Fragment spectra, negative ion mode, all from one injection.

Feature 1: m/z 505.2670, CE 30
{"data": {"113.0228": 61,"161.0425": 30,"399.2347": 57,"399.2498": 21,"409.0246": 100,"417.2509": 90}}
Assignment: Ion formula probably C24H41O11-. This scan alone may not settle the call. Much of the strong signal is not assigned to this ion. RT = 4.3 min

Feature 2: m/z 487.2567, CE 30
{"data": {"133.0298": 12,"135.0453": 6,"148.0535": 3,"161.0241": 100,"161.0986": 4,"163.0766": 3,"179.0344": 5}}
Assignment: Ion formula probably C24H39O10-. The spectrum may be mixed. RT = 4.2 min.
Peak formulas, by exact mass: 133.0298 = C8H5O2-; 135.0453 = C8H7O2-; 161.0241 = C9H5O3-; 179.0344 = C9H7O4-

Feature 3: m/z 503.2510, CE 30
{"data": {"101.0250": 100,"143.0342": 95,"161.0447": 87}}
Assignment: Ion formula probably C24H39O11-. RT = 4.2 min.
Peak formulas, by exact mass: 101.0250 = C4H5O3-; 143.0342 = C6H7O4-; 161.0447 = C6H9O5-
Chance of each structure for C24H40O11 [M-H]-: CC1=C(CCC(C)OC2OC(COC3OC(CO)C(O)C3O)C(O)C(O)C2O)C(C)(C)CCC1=O, p=0.12; not listed, p=0.88

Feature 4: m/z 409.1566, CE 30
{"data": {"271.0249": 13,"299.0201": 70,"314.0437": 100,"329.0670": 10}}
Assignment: Likely multiply charged ion. This ion alone may not settle the call. The spectrum may be mixed. RT = 4.3 min

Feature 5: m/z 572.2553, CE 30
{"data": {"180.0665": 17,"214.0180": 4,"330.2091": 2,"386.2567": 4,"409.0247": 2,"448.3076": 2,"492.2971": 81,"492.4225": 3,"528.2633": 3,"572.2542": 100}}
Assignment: Ion C27H42NO10S-, likely [M-H]- of C27H43NO10S; structure open. Class: Carboxylic acids and derivatives. RT = 4.4 min.
Peak formulas, by exact mass: 180.0665 = C9H10NO3-; 214.0180 = C8H8NO4S-; 492.2971 = C27H42NO7- loss of SO3; 572.2542 = precursor

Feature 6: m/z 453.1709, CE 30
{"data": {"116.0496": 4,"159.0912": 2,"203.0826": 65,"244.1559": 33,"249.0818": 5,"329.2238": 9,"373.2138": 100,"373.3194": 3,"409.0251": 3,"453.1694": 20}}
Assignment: Ion C21H29N2O7S-, likely [M-H]- of C21H30N2O7S; structure open. RT = 4.3 min.
Peak formulas, by exact mass: 116.0496 = C8H6N-; 203.0826 = C11H11N2O2-; 244.1559 = C12H22NO4-; 329.2238 = C20H29N2O2- loss of CO5S; 373.2138 = C21H29N2O4- loss of SO3; 453.1694 = precursor
Chance of each structure for C21H30N2O7S [M-H]-: O=C(CCCCCCCCCOS(=O)(=O)O)NC(Cc1c[nH]c2ccccc12)C(=O)O (in silico), p=0.13; CC(CCCCCCCC(=O)NC(Cc1c[nH]c2ccccc12)C(=O)O)OS(=O)(=O)O (in silico), p=0.05; not listed, p=0.82

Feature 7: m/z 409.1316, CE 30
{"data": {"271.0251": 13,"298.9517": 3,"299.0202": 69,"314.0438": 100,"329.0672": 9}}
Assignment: Formula candidates: C23H21O7-, score 0.46; C24H17N4O3-, score 0.35; C24H25O2S2-, score 0.12. The spectrum may be mixed. RT = 4.3 min

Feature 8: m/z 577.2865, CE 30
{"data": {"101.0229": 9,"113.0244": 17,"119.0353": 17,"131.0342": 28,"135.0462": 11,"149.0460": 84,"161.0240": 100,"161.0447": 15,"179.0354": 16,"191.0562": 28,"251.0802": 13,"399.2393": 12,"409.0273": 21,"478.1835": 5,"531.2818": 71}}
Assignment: Formula candidates: C32H41N4O4S-, score 0.13. Low-mass fragments fit 113.0244 C5H5O3-. RT = 4.4 min

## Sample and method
Organism: Ipomoea batatas
Mass spectrometer: Shimadzu LCMS-9030
Method: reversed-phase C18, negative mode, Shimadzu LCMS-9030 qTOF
Extract: 80% methanol
Material: leaves
Strain: Bellevue
Sample metadata: number: 2; sample source: leaves Biological Replication
Project: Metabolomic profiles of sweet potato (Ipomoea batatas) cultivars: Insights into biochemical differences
